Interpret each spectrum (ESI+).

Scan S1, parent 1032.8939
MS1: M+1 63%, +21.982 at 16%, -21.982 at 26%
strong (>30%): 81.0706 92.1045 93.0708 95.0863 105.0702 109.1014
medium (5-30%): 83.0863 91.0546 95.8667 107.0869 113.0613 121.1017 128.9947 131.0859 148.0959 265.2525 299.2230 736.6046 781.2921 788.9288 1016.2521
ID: Best ion formula, uncertain: C67H118NO6+. (p = 0.79). Observed at 3.7 min. CE 30.
Peak formulas, by exact mass: m/z 736.6046 C48H80O5+• | m/z 299.2230 C17H31O4+ | m/z 131.0859 C10H11+ | m/z 121.1017 C9H13+ | m/z 113.0613 C6H9O2+ | m/z 109.1014 C8H13+ | m/z 107.0869 C8H11+ | m/z 105.0702 C8H9+ | m/z 95.0863 C7H11+ | m/z 93.0708 C7H9+ | m/z 91.0546 C7H7+ | m/z 83.0863 C6H11+ | m/z 81.0706 C6H9+

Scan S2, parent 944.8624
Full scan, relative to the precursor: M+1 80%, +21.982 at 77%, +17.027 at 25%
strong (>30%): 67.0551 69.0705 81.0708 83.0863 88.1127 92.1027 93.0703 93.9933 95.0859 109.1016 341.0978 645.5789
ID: Best ion formula, uncertain: C60H114NO6+. (p = 0.85). Observed at 3.7 min. CE 30.
Peak formulas, by exact mass: m/z 109.1016 C8H13+ | m/z 95.0859 C7H11+ | m/z 93.0703 C7H9+ | m/z 83.0863 C6H11+ | m/z 81.0708 C6H9+ | m/z 69.0705 C5H9+ | m/z 67.0551 C5H7+

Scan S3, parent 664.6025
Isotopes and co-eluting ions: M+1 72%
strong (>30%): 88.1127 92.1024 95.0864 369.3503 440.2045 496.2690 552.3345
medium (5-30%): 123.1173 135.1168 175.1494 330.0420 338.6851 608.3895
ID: Best ion formula, uncertain: C45H78NO2+. Some main peaks are unassigned, so the spectrum may be mixed. Observed at 3.6 min. CE 30.

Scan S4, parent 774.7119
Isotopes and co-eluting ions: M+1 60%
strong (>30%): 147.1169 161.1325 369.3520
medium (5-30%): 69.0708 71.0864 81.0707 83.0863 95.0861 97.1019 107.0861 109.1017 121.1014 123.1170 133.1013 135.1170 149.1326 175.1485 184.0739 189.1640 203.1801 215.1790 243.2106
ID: Ion formula C53H92NO2+; adduct and structure open. Likely class: Steroids and steroid derivatives. (p = 0.98). Observed at 3.7 min. CE 30.
Peak formulas, by exact mass: m/z 203.1801 C15H23+ | m/z 189.1640 C14H21+ | m/z 175.1485 C13H19+ | m/z 161.1325 C12H17+ | m/z 149.1326 C11H17+ | m/z 147.1169 C11H15+ | m/z 135.1170 C10H15+ | m/z 133.1013 C10H13+ | m/z 123.1170 C9H15+ | m/z 121.1014 C9H13+ | m/z 109.1017 C8H13+ | m/z 107.0861 C8H11+ | m/z 97.1019 C7H13+ | m/z 95.0861 C7H11+ | m/z 83.0863 C6H11+ | m/z 81.0707 C6H9+ | m/z 71.0864 C5H11+ | m/z 69.0708 C5H9+

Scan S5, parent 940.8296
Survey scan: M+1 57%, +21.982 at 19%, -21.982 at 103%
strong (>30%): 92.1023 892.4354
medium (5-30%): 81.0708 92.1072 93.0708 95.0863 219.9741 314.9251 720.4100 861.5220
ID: Best ion formula, uncertain: C58H111NNaO6+. Another ion of the same compound would help confirm this. Some main peaks are unassigned, so the spectrum may be mixed. Observed at 3.7 min. CE 30.

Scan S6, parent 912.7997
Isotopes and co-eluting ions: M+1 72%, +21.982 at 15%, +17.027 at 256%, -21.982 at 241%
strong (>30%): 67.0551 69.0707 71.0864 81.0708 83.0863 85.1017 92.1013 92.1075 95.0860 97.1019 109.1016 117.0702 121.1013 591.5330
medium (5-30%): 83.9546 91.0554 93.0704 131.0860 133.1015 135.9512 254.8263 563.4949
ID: Ion formula C56H107NNaO6+; adduct and structure open. Another ion of the same compound would help confirm this. (p = 0.95). Observed at 3.7 min. CE 30.
Peak formulas, by exact mass: m/z 563.4949 C35H65NO4+• | m/z 133.1015 C10H13+ | m/z 131.0860 C10H11+ | m/z 121.1013 C9H13+ | m/z 117.0702 C9H9+ | m/z 109.1016 C8H13+ | m/z 97.1019 C7H13+ | m/z 95.0860 C7H11+ | m/z 93.0704 C7H9+ | m/z 91.0554 C7H7+ | m/z 85.1017 C6H13+ | m/z 83.0863 C6H11+ | m/z 81.0708 C6H9+ | m/z 71.0864 C5H11+ | m/z 69.0707 C5H9+ | m/z 67.0551 C5H7+

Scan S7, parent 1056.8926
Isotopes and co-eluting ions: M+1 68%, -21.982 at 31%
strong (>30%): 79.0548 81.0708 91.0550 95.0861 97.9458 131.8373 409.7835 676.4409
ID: Best ion formula, uncertain: C67H119NNaO6+. Another ion of the same compound would help confirm this. (p = 0.75). Observed at 3.7 min. CE 30.
Peak formulas, by exact mass: m/z 95.0861 C7H11+ | m/z 91.0550 C7H7+ | m/z 81.0708 C6H9+ | m/z 79.0548 C6H7+

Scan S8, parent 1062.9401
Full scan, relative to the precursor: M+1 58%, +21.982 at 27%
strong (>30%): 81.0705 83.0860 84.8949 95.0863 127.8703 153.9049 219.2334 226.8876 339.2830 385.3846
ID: Best ion formula, uncertain: C69H124NO6+. Some main peaks are unassigned, so the spectrum may be mixed. Observed at 3.7 min. CE 30.

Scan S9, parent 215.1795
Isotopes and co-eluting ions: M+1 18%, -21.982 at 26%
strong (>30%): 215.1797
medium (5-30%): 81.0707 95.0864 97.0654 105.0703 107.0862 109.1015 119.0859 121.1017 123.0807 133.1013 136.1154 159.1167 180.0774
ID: Ion formula C16H23+; adduct and structure open. (p = 0.99). Observed at 3.7 min. CE 30.
Peak formulas, by exact mass: m/z 215.1797 precursor | m/z 133.1013 C10H13+ | m/z 121.1017 C9H13+ | m/z 119.0859 C9H11+ | m/z 109.1015 C8H13+ | m/z 107.0862 C8H11+ | m/z 105.0703 C8H9+ | m/z 95.0864 C7H11+ | m/z 81.0707 C6H9+

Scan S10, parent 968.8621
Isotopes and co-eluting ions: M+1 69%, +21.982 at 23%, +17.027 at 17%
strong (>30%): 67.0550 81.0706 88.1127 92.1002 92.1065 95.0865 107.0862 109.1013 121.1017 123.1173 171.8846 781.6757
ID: Best ion formula, uncertain: C62H114NO6+. (p = 0.81). Observed at 3.7 min. CE 30.
Peak formulas, by exact mass: m/z 781.6757 C51H89O5+ | m/z 123.1173 C9H15+ | m/z 121.1017 C9H13+ | m/z 109.1013 C8H13+ | m/z 107.0862 C8H11+ | m/z 95.0865 C7H11+ | m/z 81.0706 C6H9+ | m/z 67.0550 C5H7+

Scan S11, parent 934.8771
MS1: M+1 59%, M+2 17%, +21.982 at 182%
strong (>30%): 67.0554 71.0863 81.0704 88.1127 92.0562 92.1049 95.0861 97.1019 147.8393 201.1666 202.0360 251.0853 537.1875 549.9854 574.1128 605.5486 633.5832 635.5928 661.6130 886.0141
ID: Ion formula C59H116NO6+; adduct and structure open. Observed at 3.7 min. CE 30.

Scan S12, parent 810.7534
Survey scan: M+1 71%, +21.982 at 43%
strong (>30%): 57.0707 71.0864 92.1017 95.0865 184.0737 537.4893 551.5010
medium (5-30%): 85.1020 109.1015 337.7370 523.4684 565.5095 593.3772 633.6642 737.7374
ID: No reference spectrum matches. No formula scored well. Small ions: 109.1015 C8H13+, 95.0865 C7H11+, 85.1020 C6H13+, 71.0864 C5H11+, 57.0707 C4H9+. Observed at 3.6 min. CE 30.

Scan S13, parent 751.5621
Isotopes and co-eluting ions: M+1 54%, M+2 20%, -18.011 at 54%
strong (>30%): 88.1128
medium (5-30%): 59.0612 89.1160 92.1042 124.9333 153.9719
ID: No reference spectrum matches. No formula scored well. Small ions: 88.1128 C5H14N+, 59.0612 C2H7N2+. Observed at 3.7 min. CE 30.

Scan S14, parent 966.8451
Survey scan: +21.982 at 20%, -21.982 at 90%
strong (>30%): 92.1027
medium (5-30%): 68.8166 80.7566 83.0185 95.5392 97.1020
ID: Best ion formula, uncertain: C62H112NO6+. This scan alone may not settle the call. Some main peaks are unassigned, so the spectrum may be mixed. Observed at 3.7 min. CE 30.

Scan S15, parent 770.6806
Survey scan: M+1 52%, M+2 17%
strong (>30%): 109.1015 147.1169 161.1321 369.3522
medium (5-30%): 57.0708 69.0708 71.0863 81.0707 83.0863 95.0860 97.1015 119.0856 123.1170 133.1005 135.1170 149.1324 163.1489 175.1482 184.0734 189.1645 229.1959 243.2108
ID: Likely formula C53H84O2 ([M+NH4]+, ion C53H88NO2+). Likely class: Steroids and steroid derivatives. (p = 0.92). Observed at 3.6 min. CE 30.
Peak formulas, by exact mass: m/z 369.3522 C27H45+ | m/z 229.1959 C17H25+ | m/z 189.1645 C14H21+ | m/z 175.1482 C13H19+ | m/z 163.1489 C12H19+ | m/z 149.1324 C11H17+ | m/z 147.1169 C11H15+ | m/z 135.1170 C10H15+ | m/z 123.1170 C9H15+ | m/z 119.0856 C9H11+ | m/z 109.1015 C8H13+ | m/z 97.1015 C7H13+ | m/z 95.0860 C7H11+ | m/z 83.0863 C6H11+ | m/z 81.0707 C6H9+ | m/z 71.0863 C5H11+ | m/z 69.0708 C5H9+ | m/z 57.0708 C4H9+

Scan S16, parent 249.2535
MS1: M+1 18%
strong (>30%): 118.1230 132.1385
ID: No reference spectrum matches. No formula scored well. Small ions: 132.1385 C7H18NO+, 118.1230 C6H16NO+. Observed at 3.6 min. CE 30.

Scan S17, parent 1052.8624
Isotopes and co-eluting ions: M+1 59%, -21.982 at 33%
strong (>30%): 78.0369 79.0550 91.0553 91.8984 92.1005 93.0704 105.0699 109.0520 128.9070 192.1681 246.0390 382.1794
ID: Best ion formula, uncertain: C69H114NO6+. (p = 0.59). Observed at 3.6 min. CE 30.
Peak formulas, by exact mass: m/z 382.1794 C23H26O5+• | m/z 105.0699 C8H9+ | m/z 93.0704 C7H9+ | m/z 91.0553 C7H7+ | m/z 79.0550 C6H7+

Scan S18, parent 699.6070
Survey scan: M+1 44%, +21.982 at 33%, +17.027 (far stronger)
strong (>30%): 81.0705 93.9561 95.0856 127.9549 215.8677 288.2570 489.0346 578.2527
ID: Ion formula C49H79O2+; adduct and structure open. Another ion of the same compound would help confirm this. Some main peaks are unassigned, so the spectrum may be mixed. Observed at 3.6 min. CE 30.

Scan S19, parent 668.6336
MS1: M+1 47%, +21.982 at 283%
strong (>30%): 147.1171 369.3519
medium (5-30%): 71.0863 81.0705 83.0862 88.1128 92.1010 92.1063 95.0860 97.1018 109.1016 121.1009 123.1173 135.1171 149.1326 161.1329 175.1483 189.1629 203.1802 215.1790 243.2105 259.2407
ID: Ion formula C45H82NO2+; adduct and structure open. Likely class: Steroids and steroid derivatives. (p = 1.00). Observed at 3.7 min. CE 30.
Peak formulas, by exact mass: m/z 203.1802 C15H23+ | m/z 175.1483 C13H19+ | m/z 161.1329 C12H17+ | m/z 149.1326 C11H17+ | m/z 147.1171 C11H15+ | m/z 135.1171 C10H15+ | m/z 123.1173 C9H15+ | m/z 121.1009 C9H13+ | m/z 109.1016 C8H13+ | m/z 97.1018 C7H13+ | m/z 95.0860 C7H11+ | m/z 83.0862 C6H11+ | m/z 81.0705 C6H9+ | m/z 71.0863 C5H11+

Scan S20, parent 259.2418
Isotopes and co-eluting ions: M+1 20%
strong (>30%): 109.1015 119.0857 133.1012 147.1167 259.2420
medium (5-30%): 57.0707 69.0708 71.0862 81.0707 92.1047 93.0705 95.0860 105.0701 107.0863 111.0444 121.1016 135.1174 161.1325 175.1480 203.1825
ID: Ion formula C19H31+; adduct and structure open. (p = 0.95). Observed at 3.6 min. CE 30.
Peak formulas, by exact mass: m/z 259.2420 precursor | m/z 161.1325 C12H17+ | m/z 135.1174 C10H15+ | m/z 133.1012 C10H13+ | m/z 121.1016 C9H13+ | m/z 119.0857 C9H11+ | m/z 109.1015 C8H13+ | m/z 107.0863 C8H11+ | m/z 105.0701 C8H9+ | m/z 95.0860 C7H11+ | m/z 93.0705 C7H9+ | m/z 81.0707 C6H9+ | m/z 71.0862 C5H11+ | m/z 69.0708 C5H9+ | m/z 57.0707 C4H9+

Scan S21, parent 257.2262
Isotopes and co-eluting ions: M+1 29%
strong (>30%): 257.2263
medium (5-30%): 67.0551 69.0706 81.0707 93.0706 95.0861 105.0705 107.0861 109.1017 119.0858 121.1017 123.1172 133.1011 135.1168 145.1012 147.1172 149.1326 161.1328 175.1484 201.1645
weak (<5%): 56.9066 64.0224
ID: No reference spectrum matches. Tentative formulas, best first: C19H29+ (score 0.85, explains 77%). Under C19H29+: assigned ions: 201.1645 C15H21+, 175.1484 C13H19+, 161.1328 C12H17+, 149.1326 C11H17+, 147.1172 C11H15+, 145.1012 C11H13+, 135.1168 C10H15+, 133.1011 C10H13+, 123.1172 C9H15+, 121.1017 C9H13+, 119.0858 C9H11+, 109.1017 C8H13+, 107.0861 C8H11+, 105.0705 C8H9+, 95.0861 C7H11+, 93.0706 C7H9+, 81.0707 C6H9+, 69.0706 C5H9+, 67.0551 C5H7+. Losses from the precursor: C4H8 to 201.1645. Observed at 3.7 min. CE 30.

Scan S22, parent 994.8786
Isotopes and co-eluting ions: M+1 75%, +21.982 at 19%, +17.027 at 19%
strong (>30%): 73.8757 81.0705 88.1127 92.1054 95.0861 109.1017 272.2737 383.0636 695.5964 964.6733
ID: Best ion formula, uncertain: C64H116NO6+. This scan alone may not settle the call. (p = 0.80). Observed at 3.7 min. CE 30.
Peak formulas, by exact mass: m/z 109.1017 C8H13+ | m/z 95.0861 C7H11+ | m/z 81.0705 C6H9+

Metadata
Sample origin: Homo sapiens
Acquired on: Thermo Q Exactive Orbitrap
Strain: A375
Material: melanoma cells
Method: positive ion mode, C18 reversed phase
Extract: methanol
This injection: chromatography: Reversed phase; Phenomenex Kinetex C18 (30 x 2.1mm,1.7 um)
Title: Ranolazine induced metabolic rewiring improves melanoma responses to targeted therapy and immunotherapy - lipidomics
